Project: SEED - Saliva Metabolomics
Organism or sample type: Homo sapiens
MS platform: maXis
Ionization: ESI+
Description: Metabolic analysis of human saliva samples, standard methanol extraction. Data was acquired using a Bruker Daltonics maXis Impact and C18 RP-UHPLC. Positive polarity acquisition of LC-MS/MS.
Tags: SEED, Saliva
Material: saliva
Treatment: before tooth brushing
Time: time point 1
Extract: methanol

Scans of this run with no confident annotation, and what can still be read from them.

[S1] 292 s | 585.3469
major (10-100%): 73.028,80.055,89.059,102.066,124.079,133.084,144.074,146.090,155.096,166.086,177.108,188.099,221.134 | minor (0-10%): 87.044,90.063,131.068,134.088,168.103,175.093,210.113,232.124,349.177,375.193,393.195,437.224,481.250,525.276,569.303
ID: Fragments with one fitting formula: 102.066 C3H8N3O+, 89.059 C4H9O2+, 87.044 C4H7O2+, 73.028 C3H5O2+. Commonly read as 89.059 (polyethylene glycol unit), though other structures fit.

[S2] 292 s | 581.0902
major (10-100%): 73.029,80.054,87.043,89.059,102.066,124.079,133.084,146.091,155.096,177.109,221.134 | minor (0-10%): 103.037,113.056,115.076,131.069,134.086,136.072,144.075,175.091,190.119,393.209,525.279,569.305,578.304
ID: Fragments with one fitting formula: 102.066 C3H8N3O+, 73.029 C3H5O2+.

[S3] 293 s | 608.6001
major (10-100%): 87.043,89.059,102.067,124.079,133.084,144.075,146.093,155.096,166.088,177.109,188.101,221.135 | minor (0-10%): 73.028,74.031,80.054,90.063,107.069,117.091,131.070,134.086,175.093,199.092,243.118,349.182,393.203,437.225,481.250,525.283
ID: Fragments with one fitting formula: 146.093 C5H12N3O2+, 89.059 C4H9O2+, 87.043 C4H7O2+, 73.028 C3H5O2+. Commonly read as 89.059 (polyethylene glycol unit), though other structures fit.

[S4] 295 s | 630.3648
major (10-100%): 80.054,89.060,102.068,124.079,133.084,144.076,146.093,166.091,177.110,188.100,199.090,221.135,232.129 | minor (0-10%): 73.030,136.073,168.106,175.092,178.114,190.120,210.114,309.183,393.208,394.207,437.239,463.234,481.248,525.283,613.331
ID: Fragments with one fitting formula: 146.093 C5H12N3O2+, 89.060 C4H9O2+, 73.030 C3H5O2+. Commonly read as 89.060 (polyethylene glycol unit), though other structures fit.

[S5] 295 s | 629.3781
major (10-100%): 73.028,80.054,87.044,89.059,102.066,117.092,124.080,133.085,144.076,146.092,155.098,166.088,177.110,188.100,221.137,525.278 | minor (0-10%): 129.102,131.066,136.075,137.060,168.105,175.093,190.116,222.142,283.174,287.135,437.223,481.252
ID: Fragments with one fitting formula: 146.092 C5H12N3O2+, 102.066 C3H8N3O+, 87.044 C4H7O2+, 73.028 C3H5O2+.

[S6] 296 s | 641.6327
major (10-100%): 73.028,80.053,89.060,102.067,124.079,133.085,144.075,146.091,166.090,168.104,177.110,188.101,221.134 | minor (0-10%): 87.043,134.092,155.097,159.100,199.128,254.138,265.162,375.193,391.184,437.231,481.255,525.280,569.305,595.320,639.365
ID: Fragments with one fitting formula: 89.060 C4H9O2+, 73.028 C3H5O2+. Commonly read as 89.060 (polyethylene glycol unit), though other structures fit.

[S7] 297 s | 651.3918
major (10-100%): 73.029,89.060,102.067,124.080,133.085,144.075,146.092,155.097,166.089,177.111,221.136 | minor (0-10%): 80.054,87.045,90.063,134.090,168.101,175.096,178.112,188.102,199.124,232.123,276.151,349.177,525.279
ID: Fragments with one fitting formula: 146.092 C5H12N3O2+, 89.060 C4H9O2+, 87.045 C4H7O2+, 73.029 C3H5O2+. Commonly read as 89.060 (polyethylene glycol unit), though other structures fit.

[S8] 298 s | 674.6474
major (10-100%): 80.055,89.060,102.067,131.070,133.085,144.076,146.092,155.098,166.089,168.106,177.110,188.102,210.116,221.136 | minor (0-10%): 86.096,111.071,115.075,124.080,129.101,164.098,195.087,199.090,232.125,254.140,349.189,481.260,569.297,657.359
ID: Fragments with one fitting formula: 146.092 C5H12N3O2+, 89.060 C4H9O2+, 86.096 C5H12N+. Commonly read as 89.060 (polyethylene glycol unit), though other structures fit.
